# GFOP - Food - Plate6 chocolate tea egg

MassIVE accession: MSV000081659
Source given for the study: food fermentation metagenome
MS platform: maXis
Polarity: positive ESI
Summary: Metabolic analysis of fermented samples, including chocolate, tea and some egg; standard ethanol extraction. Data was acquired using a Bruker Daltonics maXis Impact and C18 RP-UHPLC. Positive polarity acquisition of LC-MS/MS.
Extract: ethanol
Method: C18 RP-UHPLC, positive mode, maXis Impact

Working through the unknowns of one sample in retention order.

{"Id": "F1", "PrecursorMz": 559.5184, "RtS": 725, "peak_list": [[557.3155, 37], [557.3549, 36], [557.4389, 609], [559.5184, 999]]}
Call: The ion is C34H68N2NaO2+. Another ion of the same compound would help confirm this.

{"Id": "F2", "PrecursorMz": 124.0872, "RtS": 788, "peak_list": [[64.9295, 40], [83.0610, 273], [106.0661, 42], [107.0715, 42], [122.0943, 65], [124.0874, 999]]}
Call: Tentative composition C6H10N3+.
Annotated peaks: 124.0874 precursor; 83.0610 C4H7N2+ (loss of C2H3N)

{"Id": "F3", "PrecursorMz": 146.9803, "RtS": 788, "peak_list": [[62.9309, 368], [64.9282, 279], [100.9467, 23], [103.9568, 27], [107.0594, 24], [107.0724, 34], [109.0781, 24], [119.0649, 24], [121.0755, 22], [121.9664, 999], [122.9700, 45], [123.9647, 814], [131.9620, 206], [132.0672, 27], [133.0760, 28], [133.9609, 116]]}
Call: Reads as inorganic or metal-containing ion.

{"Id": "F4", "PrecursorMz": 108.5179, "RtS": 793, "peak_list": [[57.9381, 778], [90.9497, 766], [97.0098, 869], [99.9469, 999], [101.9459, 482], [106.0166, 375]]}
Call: Reads as inorganic or metal-containing ion.

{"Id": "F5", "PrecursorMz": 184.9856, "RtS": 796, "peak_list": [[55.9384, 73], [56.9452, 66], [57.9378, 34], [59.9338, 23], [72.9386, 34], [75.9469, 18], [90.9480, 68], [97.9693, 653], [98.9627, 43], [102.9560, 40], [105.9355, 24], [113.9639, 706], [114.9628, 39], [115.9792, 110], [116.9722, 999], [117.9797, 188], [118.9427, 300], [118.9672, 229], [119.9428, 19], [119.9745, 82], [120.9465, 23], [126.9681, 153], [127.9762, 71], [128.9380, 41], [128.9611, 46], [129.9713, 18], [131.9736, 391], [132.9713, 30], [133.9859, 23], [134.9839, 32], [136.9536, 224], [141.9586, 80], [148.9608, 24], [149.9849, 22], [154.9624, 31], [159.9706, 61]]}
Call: Reads as inorganic or metal-containing ion.

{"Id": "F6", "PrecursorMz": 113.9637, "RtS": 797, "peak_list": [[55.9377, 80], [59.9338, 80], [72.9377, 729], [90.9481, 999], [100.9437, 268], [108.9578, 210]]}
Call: Reads as inorganic or metal-containing ion.
